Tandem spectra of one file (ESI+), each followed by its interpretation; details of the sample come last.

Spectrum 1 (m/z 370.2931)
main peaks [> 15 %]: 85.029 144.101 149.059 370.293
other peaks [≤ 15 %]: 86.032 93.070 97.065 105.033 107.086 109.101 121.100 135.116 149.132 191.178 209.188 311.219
Tentatively the lipid CAR 14:1 (C21H40NO4, [M]+). RT 6.0 min.
Annotated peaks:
- 370.293 = C21H40NO4+ (precursor)
- 311.219 = C18H31O4+ (loss of C3H9N)
- 209.188 = C14H25O+
- 191.178 = C14H23+
- 149.059 = C9H9O2+
- 144.101 = C7H14NO2+
- 135.116 = C10H15+
- 121.100 = C9H13+
- 105.033 = C7H5O+
- 85.029 = C4H5O2+

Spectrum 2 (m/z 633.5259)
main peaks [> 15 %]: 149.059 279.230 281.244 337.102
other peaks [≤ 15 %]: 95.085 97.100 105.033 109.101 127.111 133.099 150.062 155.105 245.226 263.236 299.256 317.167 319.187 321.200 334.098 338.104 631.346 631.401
Tentative composition C36H73O8+. RT 6.2 min.
Annotated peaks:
- 299.256 = C18H35O3+
- 279.230 = C18H31O2+
- 263.236 = C18H31O+
- 245.226 = C18H29+
- 155.105 = C9H15O2+
- 149.059 = C9H9O2+
- 127.111 = C8H15O+
- 109.101 = C8H13+
- 105.033 = C7H5O+
- 97.100 = C7H13+
- 95.085 = C7H11+
Ranked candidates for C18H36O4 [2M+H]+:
- 9,10-Dihydroxystearic acid, CCCCCCCCC(O)C(O)CCCCCCCC(=O)O (30%)
- 1-[(2S,5R)-5-ethyloxolan-2-yl]dodecane-1,4,5-triol, CCCCCCCC(O)C(O)CCC(O)C1CCC(CC)O1 (6%)
- 10,11-dihydroxy stearic acid, CCCCCCCC(O)C(O)CCCCCCCCC(=O)O (3%)
- 8,11-dihydroxyoctadecanoic acid, CCCCCCCC(O)CCC(O)CCCCCCC(=O)O (3%)
- other (58%)

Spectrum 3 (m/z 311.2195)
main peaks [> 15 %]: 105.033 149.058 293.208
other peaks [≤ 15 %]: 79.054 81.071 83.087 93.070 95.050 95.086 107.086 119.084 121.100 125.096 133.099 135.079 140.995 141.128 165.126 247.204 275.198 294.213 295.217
Tentative composition C18H31O4+. This scan alone may not settle the call. RT 6.3 min.
Annotated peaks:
- 293.208 = C18H29O3+ (loss of H2O)
- 275.198 = C18H27O2+ (loss of 2 H2O)
- 247.204 = C17H27O+ (loss of CH2O2 + H2O)
- 165.126 = C11H17O+
- 149.058 = C9H9O2+
- 107.086 = C8H11+
- 105.033 = C7H5O+
- 95.086 = C7H11+
- 93.070 = C7H9+

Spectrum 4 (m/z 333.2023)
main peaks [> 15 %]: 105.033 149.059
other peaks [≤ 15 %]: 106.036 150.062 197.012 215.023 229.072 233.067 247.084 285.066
Tentative composition C18H30NaO4+. This ion alone may not settle the call. RT 6.3 min.
Annotated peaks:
- 105.033 = C7H5O+

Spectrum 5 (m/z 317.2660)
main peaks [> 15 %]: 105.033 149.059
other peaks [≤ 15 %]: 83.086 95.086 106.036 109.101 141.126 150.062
Ion C18H37O4+, likely [M+H]+ of C18H36O4; structure open. RT 6.3 min.

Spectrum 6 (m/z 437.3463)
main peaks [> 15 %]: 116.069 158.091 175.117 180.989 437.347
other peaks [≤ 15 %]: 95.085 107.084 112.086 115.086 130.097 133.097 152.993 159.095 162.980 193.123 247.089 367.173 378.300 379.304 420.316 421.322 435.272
Ion C24H45N4O3+, likely [M+H]+ of C24H44N4O3; structure open. Likely class: Carboxylic acids and derivatives. RT 6.3 min.
Annotated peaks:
- 437.347 = C24H45N4O3+ (precursor)
- 378.300 = C23H40NO3+ (loss of CH5N3)
- 193.123 = C12H17O2+
- 175.117 = C6H15N4O2+
- 133.097 = C5H13N2O2+
- 130.097 = C5H12N3O+
- 115.086 = C5H11N2O+
- 112.086 = C5H10N3+
- 107.084 = C3H11N2O2+
- 95.085 = C7H11+

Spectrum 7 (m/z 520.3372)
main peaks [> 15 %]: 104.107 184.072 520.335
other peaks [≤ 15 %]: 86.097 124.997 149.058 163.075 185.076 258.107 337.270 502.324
Tentatively the lipid LPC 18:2 (C26H50NO7P, [M+H]+). RT 6.3 min.
Annotated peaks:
- 520.335 = C26H51NO7P+ (precursor)
- 184.072 = C5H15NO4P+
- 104.107 = C5H14NO+

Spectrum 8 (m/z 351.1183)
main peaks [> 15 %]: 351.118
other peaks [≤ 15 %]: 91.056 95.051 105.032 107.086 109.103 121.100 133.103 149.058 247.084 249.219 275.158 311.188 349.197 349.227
[M+Na]+ of C19H20O5; best candidate, uncertain: 2-(2-benzoyloxyethoxy)ethyl 4-methylbenzoate, Cc1ccc(C(=O)OCCOCCOC(=O)c2ccccc2)cc1. Likely class: Benzene and substituted derivatives. This ion alone may not settle the call. RT 6.4 min.
Annotated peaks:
- 351.118 = C19H20NaO5+ (precursor)
- 149.058 = C7H10NaO2+
- 133.103 = C10H13+
- 107.086 = C8H11+
- 95.051 = C6H7O+
- 91.056 = C7H7+

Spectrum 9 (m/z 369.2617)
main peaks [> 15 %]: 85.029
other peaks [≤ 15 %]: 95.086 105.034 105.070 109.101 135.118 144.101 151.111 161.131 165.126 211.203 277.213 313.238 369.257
Tentative composition C21H37O5+. This scan alone may not settle the call. RT 6.4 min.
Annotated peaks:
- 313.238 = C18H33O4+ (loss of C3H4O)
- 151.111 = C10H15O+
- 85.029 = C4H5O2+

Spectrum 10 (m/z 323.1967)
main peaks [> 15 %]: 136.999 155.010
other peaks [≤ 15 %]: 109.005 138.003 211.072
Ion C15H32O5P+, likely [M+H]+ of C15H31O5P; structure open. RT 6.5 min.
Annotated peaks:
- 211.072 = C7H16O5P+
- 155.010 = C3H8O5P+
- 136.999 = C3H6O4P+
- 109.005 = C2H6O3P+
Ranked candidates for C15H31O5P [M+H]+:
- butyl 3-dibutoxyphosphorylpropanoate, CCCCOC(=O)CCP(=O)(OCCCC)OCCCC (49%)
- other (51%)

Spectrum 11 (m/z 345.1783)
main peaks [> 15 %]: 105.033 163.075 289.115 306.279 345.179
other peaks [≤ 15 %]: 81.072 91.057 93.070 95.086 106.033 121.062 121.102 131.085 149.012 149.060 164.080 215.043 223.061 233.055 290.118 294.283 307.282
Tentative composition C15H31NaO5P+. Likely class: Organic phosphonic acids and derivatives. This scan alone may not settle the call. RT 6.5 min.
Annotated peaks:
- 345.179 = C15H31NaO5P+ (precursor)
- 233.055 = C7H15NaO5P+
- 215.043 = C7H13NaO4P+
- 121.102 = C9H13+
- 121.062 = C6H10NaO+
- 95.086 = C7H11+
- 93.070 = C7H9+
- 81.072 = C6H9+
Ranked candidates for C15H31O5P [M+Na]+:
- butyl 3-dibutoxyphosphorylpropanoate, CCCCOC(=O)CCP(=O)(OCCCC)OCCCC (29%)
- butyl 2-dibutoxyphosphorylpropanoate, CCCCOC(=O)C(C)P(=O)(OCCCC)OCCCC (4%)
- other (67%)

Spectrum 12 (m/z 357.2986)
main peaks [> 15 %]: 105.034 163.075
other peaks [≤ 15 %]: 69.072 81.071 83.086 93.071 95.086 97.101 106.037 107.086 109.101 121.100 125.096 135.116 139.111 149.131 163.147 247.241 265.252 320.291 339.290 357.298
Ion formula C21H41O4+; adduct and structure open. RT 6.6 min.
Annotated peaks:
- 357.298 = C21H41O4+ (precursor)
- 339.290 = C21H39O3+ (loss of H2O)
- 265.252 = C18H33O+ (loss of C3H8O3)
- 247.241 = C18H31+
- 163.147 = C12H19+
- 149.131 = C11H17+
- 139.111 = C9H15O+
- 135.116 = C10H15+
- 125.096 = C8H13O+
- 121.100 = C9H13+
- 109.101 = C8H13+
- 107.086 = C8H11+
- 105.034 = C7H5O+
- 97.101 = C7H13+
- 95.086 = C7H11+
- 93.071 = C7H9+
- 83.086 = C6H11+
- 81.071 = C6H9+
- 69.072 = C5H9+

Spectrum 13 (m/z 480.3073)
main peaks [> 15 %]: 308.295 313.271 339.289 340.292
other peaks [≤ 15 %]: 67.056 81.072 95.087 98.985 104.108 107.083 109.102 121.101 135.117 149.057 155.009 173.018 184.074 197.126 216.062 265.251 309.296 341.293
Ion C23H47NO7P+, likely [M+H]+ of C23H46NO7P; structure open. Likely class: Glycerophospholipids. This scan alone may not settle the call. RT 6.7 min.
Annotated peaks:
- 339.289 = C21H39O3+
- 313.271 = C19H37O3+
- 308.295 = C20H38NO+
- 265.251 = C18H33O+
- 155.009 = C3H8O5P+
- 135.117 = C10H15+
- 121.101 = C9H13+
- 104.108 = C5H14NO+
- 98.985 = H4O4P+
- 95.087 = C7H11+

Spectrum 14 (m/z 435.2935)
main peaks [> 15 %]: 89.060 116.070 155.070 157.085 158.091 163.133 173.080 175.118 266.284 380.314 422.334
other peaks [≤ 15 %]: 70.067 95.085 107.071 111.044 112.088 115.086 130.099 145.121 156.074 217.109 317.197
Tentatively Bis[2-(2-butoxyethoxy)ethyl] hexandioate, CCCCOCCOCCOC(=O)CCCCC(=O)OCCOCCOCCCC or a related isomer (C22H42O8, [M+H]+). Some main peaks are unassigned, so the spectrum may be mixed. RT 6.7 min.

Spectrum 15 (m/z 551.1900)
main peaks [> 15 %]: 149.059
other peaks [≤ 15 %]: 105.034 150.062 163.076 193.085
Tentative composition C30H31O10+. This scan alone may not settle the call. RT 6.7 min.
Annotated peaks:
- 193.085 = C11H13O3+
- 149.059 = C9H9O2+
- 105.034 = C7H5O+

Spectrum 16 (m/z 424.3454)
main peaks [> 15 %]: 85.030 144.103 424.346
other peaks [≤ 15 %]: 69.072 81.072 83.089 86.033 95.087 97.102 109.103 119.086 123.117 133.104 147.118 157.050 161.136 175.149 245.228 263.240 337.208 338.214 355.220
Tentative composition C25H46NO4+. This scan alone may not settle the call. RT 6.9 min.
Annotated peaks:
- 424.346 = C25H46NO4+ (precursor)
- 263.240 = C18H31O+
- 144.103 = C7H14NO2+
- 109.103 = C8H13+
- 97.102 = C7H13+
- 95.087 = C7H11+
- 85.030 = C4H5O2+
- 81.072 = C6H9+

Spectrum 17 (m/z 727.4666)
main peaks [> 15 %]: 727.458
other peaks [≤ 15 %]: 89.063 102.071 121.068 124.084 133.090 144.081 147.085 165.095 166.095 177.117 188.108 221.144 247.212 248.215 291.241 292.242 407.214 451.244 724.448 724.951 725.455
Tentative composition C37H68NaO12+. This ion alone may not settle the call. RT 7.0 min.

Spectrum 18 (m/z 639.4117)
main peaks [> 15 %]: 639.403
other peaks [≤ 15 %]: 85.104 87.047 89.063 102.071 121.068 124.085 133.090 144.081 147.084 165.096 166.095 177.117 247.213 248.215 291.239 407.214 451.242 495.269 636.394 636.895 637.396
Tentative composition C33H60NaO10+. This scan alone may not settle the call. RT 7.0 min.

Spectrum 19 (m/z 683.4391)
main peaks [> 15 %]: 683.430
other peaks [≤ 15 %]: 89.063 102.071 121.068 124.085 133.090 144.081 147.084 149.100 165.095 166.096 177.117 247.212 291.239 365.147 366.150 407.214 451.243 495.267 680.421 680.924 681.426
Tentative composition C35H64NaO11+. This scan alone may not settle the call. RT 7.0 min.

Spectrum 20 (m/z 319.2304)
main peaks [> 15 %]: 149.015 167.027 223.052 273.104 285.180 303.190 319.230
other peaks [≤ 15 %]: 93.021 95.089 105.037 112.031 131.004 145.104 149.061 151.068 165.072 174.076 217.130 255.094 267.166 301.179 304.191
Tentative composition C20H31O3+. This scan alone may not settle the call. Some main peaks are unassigned, so the spectrum may be mixed. RT 7.1 min.

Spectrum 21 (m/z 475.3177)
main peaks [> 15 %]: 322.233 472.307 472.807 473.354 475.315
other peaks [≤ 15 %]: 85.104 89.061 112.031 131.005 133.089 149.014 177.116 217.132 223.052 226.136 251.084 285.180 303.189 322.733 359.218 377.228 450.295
Tentative composition C27H43N2O5+. This spectrum alone may not be enough to confirm it. RT 7.2 min.

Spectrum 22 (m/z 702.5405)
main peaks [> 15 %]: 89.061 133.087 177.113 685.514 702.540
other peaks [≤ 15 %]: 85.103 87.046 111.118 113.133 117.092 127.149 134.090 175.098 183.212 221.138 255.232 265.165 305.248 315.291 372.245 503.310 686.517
Tentatively CCCCCCCCCCCCCOCCOCCOCCOCCOCCOCCOCCOCCOCCOCCOCCO or a related isomer (C35H72O12, [M+NH4]+). RT 7.3 min.
Annotated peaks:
- 702.540 = C35H76NO12+ (precursor)
- 685.514 = C35H73O12+ (loss of NH3)
- 503.310 = C22H47O12+
- 315.291 = C19H39O3+
- 305.248 = C20H33O2+
- 265.165 = C12H25O6+
- 255.232 = C16H31O2+
- 221.138 = C10H21O5+
- 183.212 = C13H27+
- 177.113 = C8H17O4+
- 175.098 = C8H15O4+
- 133.087 = C6H13O3+
- 127.149 = C9H19+
- 117.092 = C6H13O2+
- 113.133 = C8H17+
- 111.118 = C8H15+
- 89.061 = C4H9O2+
- 87.046 = C4H7O2+
- 85.103 = C6H13+
Ranked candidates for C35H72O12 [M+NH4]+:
- CCCCCCCCCCCCCOCCOCCOCCOCCOCCOCCOCCOCCOCCOCCOCCO (41%)
- CC(C)CCCCCCCCCCOCCOCCOCCOCCOCCOCCOCCOCCOCCOCCOCCO (7%)
- other (52%)

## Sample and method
Organism or sample type: Homo sapiens
Instrument: maXis
Preparation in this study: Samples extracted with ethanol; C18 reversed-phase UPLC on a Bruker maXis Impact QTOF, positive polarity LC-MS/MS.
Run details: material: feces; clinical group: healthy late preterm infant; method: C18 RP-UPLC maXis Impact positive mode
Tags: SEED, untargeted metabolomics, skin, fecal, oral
